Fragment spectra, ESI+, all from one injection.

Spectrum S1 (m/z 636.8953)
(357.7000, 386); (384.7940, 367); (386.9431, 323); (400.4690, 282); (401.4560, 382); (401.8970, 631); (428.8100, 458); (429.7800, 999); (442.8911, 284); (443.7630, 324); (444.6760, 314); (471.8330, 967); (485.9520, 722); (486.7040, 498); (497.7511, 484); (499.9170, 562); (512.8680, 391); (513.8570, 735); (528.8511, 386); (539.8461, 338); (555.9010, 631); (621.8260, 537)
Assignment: Reads as inorganic or metal-containing ion. Elutes at 2777 s.

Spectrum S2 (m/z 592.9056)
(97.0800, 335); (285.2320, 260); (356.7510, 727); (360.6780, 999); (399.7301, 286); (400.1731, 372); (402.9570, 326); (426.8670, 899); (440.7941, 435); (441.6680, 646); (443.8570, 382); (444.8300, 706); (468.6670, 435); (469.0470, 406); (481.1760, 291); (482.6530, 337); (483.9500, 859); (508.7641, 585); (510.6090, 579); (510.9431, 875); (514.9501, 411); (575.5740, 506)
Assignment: Reads as inorganic or metal-containing ion. Elutes at 2777 s.

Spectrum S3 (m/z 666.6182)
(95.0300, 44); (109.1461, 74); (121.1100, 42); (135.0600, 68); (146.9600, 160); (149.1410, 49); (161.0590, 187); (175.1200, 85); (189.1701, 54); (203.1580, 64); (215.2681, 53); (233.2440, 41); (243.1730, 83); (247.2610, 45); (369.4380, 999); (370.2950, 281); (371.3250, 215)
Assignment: The ion is C45H80NO2+. A better scan would help confirm this. Some main peaks are unassigned, so the spectrum may be mixed. Elutes at 2776 s.

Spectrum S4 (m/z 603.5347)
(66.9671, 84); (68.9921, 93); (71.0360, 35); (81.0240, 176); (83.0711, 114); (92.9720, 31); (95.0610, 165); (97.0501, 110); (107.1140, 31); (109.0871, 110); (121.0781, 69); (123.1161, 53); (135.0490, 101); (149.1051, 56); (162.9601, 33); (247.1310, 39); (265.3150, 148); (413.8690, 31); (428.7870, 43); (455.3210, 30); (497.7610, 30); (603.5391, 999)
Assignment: Unassigned. Elutes at 2778 s.

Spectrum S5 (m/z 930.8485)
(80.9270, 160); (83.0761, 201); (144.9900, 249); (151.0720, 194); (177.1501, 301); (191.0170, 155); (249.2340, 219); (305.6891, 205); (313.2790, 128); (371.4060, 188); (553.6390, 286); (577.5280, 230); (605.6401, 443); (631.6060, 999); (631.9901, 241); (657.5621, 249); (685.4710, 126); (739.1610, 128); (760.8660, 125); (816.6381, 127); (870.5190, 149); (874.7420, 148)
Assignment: Best ion formula, uncertain: C59H112NO6+. Elutes at 2777 s.

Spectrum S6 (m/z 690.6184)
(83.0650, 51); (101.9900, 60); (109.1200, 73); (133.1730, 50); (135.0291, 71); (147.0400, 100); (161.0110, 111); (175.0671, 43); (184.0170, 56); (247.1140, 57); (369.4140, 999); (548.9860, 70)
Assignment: Best ion formula, uncertain: C47H80NO2+. A better scan would help confirm this. Some main peaks are unassigned, so the spectrum may be mixed. Elutes at 2778 s.

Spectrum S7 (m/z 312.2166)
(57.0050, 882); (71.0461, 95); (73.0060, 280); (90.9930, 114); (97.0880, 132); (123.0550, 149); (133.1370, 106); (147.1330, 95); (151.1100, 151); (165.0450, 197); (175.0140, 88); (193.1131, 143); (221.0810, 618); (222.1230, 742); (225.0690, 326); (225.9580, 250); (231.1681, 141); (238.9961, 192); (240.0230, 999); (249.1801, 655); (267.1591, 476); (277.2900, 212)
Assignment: Best ion formula, uncertain: C17H30NO4+. Some main peaks are unassigned, so the spectrum may be mixed. Elutes at 2776 s.

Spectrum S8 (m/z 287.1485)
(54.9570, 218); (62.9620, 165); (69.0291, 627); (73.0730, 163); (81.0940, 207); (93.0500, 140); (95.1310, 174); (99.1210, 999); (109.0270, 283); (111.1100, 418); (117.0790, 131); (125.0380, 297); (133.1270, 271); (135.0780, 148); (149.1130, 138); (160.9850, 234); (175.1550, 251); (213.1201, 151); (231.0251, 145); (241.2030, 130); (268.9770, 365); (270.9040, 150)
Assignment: No confident match or formula. Elutes at 2778 s.

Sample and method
Species: Homo sapiens
Acquired on: Orbitrap Eclipse
Method: MS/MS in quadrupole linear ion trap
Material: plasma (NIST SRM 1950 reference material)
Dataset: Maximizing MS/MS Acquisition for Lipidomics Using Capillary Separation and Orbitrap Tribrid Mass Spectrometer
Tags: lipidomics, nanoLC, tribrid instrument
Repository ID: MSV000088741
